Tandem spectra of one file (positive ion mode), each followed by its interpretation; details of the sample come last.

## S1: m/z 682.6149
369.352=100 [C27H45+],
682.613=84 [C45H80NO3+ precursor],
367.335=48 [C27H43+],
385.347=26 [C27H45O+],
492.406=16,
665.585=9 [C45H77O3+ (loss of NH3)],
147.116=6 [C11H15+],
665.467=6,
159.118=6 [C12H15+],
243.212=5 [C18H27+],
161.132=4 [C12H17+],
297.243=4 [C18H33O3+],
149.132=4 [C11H17+],
680.443=4
Identity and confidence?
Probably CE 18:2;O, C45H76O3, as [M+NH4]+. (p = 0.89). Elutes at 9.9 min.

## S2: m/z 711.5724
711.570=100 [C47H76NaO3+ precursor],
369.352=65,
706.615=28,
367.336=12,
343.224=8 [C20H32NaO3+],
478.395=5,
385.346=5,
303.230=3,
689.597=2,
259.241=2,
147.115=2,
287.271=2,
233.229=2,
161.133=2
Identity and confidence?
Probably CE 20:4;O, C47H76O3, as [M+Na]+. (p = 0.81). Elutes at 9.9 min.

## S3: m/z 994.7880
994.789=100 [C65H104NO6+ precursor],
970.791=86,
649.521=53 [C43H69O4+],
623.506=40 [C41H67O4+],
673.520=20 [C45H69O4+],
953.764=10 [C63H101O6+ (loss of C2H3N)],
647.505=9 [C43H67O4+],
337.275=7 [C21H37O3+],
625.521=6 [C41H69O4+],
977.759=3 [C65H101O6+ (loss of NH3)],
269.229=3,
203.179=3,
671.504=3,
361.273=2
Which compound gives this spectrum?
The ion is C65H104NO6+. Class: Glycerolipids. (p = 0.93). Elutes at 10.1 min.

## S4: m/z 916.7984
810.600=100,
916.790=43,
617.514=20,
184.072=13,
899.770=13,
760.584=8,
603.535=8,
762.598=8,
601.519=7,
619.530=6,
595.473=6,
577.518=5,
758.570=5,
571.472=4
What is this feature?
Ion formula probably C57H106NO7+. This scan alone may not settle the call. Elutes at 9.7 min.

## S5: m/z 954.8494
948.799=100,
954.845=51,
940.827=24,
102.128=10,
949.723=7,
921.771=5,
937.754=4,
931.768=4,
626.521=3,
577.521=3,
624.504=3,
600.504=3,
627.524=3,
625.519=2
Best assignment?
Ion formula probably C61H112NO6+. Much of the strong signal is not assigned to this ion. Elutes at 10.1 min.

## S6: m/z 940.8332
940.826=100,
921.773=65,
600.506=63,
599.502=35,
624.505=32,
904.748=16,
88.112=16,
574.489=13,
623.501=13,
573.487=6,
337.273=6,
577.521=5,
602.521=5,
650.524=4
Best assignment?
The ion is C60H110NO6+. This scan alone may not settle the call. Elutes at 10.1 min.

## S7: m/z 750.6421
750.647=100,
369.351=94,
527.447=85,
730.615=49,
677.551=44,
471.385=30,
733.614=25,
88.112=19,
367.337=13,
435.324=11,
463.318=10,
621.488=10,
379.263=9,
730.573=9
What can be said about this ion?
Losses from the precursor: NH3 to 733.614. Ranked ion formulas (unconfirmed): C49H84NO4+ (score 0.65, explains 89%). If C49H84NO4+: fragments: 733.614 C49H81O4+, 677.551 C45H73O4+, 621.488 C41H65O4+, 527.447 C35H59O3+, 471.385 C31H51O3+, 435.324 C30H43O2+, 379.263 C26H35O2+, 369.351 C27H45+, 367.337 C27H43+. Elutes at 9.7 min.

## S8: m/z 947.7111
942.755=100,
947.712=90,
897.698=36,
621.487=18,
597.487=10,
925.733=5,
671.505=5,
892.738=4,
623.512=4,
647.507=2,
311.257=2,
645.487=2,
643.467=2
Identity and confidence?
Ion formula probably C61H96NaO6+. Elutes at 9.9 min.

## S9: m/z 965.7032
965.699=100 [C61H98KO6+ precursor],
925.727=92 [C61H97O6+ (loss of HK)],
88.112=10,
654.557=2,
367.172=2
What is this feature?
Ion formula probably C61H98KO6+. Elutes at 10.0 min.

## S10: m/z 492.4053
102.128=100 [C6H16N+],
492.409=15 [C30H54NO4+ precursor],
195.018=13,
279.093=7,
475.294=7,
195.052=6,
219.057=6,
149.024=6 [C8H5O3+],
237.100=3,
60.082=3,
177.006=3,
237.061=3,
177.041=2
What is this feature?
Ion formula probably C30H54NO4+. This scan alone may not settle the call. (p = 0.78). Elutes at 9.7 min.

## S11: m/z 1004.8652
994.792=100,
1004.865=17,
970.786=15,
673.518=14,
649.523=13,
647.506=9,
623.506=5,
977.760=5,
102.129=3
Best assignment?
Ion formula probably C65H114NO6+. Much of the strong signal is not assigned to this ion. Elutes at 10.1 min.

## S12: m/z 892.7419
892.741=100 [C57H98NO6+ precursor],
868.740=31,
571.473=23 [C37H63O4+],
573.488=13 [C37H65O4+],
547.472=11 [C35H63O4+],
597.489=10 [C39H65O4+],
599.503=7 [C39H67O4+],
875.712=7 [C57H95O6+ (loss of NH3)],
851.713=7 [C55H95O6+ (loss of C2H3N)],
595.472=3 [C39H63O4+],
623.504=3 [C41H67O4+],
621.489=2 [C41H65O4+],
647.508=2 [C43H67O4+],
625.524=2 [C41H69O4+]
What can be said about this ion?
The ion is C57H98NO6+. Class: Glycerolipids. (p = 0.99). Elutes at 9.9 min.

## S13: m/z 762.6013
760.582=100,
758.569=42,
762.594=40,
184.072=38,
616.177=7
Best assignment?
The ion is C42H85NO8P+. Elutes at 9.7 min.

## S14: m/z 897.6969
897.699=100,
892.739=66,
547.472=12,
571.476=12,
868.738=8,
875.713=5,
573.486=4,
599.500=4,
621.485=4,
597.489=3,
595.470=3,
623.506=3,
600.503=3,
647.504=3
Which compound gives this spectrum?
The ion is C57H94NaO6+. Elutes at 9.9 min.

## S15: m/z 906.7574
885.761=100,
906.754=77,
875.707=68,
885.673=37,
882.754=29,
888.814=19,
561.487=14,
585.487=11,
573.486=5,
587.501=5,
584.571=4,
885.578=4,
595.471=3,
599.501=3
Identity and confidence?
Ion formula probably C58H100NO6+. This scan alone may not settle the call. Elutes at 10.0 min.

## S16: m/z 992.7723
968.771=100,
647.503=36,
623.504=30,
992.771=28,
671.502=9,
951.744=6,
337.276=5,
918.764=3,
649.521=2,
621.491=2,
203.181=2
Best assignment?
The ion is C65H102NO6+. Elutes at 9.9 min.

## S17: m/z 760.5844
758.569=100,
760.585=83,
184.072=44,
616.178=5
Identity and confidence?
The ion is C42H83NO8P+. Elutes at 9.7 min.

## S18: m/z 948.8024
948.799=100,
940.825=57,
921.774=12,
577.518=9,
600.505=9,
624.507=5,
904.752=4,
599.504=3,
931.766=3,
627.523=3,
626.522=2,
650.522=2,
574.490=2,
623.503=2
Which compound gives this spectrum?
Ion formula probably C61H106NO6+. Elutes at 10.1 min.

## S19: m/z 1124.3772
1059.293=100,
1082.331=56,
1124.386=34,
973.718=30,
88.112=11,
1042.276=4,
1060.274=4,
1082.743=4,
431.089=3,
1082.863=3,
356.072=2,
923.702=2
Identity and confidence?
Losses from the precursor: C3H6 to 1082.331. Small ions: 88.112 C5H14N+. Elutes at 10.0 min.

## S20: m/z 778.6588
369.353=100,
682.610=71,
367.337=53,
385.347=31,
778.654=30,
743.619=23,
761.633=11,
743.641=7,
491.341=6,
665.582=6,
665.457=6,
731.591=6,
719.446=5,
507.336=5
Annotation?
Losses from the precursor: NH3 to 761.633, H2O + NH3 to 743.619. Elutes at 9.9 min.

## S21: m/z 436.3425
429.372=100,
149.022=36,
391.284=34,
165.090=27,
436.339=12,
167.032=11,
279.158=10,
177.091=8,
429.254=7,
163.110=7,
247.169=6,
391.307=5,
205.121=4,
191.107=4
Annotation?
The ion is C26H46NO4+. This scan alone may not settle the call. Elutes at 9.8 min.

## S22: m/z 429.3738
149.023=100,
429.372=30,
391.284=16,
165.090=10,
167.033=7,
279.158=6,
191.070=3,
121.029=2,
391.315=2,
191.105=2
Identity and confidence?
The ion is C29H49O2+. This scan alone may not settle the call. Much of the strong signal is not assigned to this ion. Elutes at 9.8 min.

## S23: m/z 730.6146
369.353=100 [C27H45+],
730.614=56 [C49H80NO3+ precursor],
367.339=13,
327.235=10,
135.117=7 [C10H15+],
369.381=7,
243.210=6 [C18H27+],
149.132=6 [C11H17+],
385.342=5,
203.180=5 [C15H23+],
161.132=5 [C12H17+],
215.179=5 [C16H23+],
147.118=3,
123.113=3
Identity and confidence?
Probably CE 22:6;O, C49H76O3, as [M+NH4]+. (p = 0.78). Elutes at 9.7 min.

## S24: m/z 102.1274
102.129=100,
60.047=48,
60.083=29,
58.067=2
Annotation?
Ion formula probably C6H16N+. Elutes at 9.9 min.

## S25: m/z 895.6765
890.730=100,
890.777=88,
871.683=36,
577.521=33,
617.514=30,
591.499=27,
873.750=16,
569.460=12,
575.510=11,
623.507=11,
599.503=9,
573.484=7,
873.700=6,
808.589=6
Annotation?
Ion formula probably C57H92NaO6+. Another ion of the same compound would help confirm this. Elutes at 9.7 min.

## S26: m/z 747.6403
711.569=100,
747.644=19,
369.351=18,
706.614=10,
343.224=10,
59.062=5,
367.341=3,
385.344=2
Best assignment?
The ion is C49H83N2O3+. Another ion of the same compound would help confirm this. Much of the strong signal is not assigned to this ion. Elutes at 9.9 min.

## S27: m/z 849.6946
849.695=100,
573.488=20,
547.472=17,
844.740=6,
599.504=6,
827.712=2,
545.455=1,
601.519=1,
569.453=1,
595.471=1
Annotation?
Ion formula probably C53H94NaO6+. (p = 0.67). Elutes at 10.0 min.

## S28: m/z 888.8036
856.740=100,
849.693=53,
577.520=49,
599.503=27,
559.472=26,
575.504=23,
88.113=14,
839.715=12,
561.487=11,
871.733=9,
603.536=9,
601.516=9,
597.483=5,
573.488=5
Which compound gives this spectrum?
Ion formula probably C56H106NO6+. Elutes at 10.0 min.

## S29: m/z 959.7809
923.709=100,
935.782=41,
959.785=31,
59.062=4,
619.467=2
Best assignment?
The ion is C61H103N2O6+. Another ion of the same compound would help confirm this. Much of the strong signal is not assigned to this ion. Elutes at 9.9 min.

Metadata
Preparation in this study: Plasma from 10-month-old offspring analysed by untargeted QTOF LC-MS; pooled plasma, experiment pool and lipid standard runs included.
Run type: pooled QC
Dataset: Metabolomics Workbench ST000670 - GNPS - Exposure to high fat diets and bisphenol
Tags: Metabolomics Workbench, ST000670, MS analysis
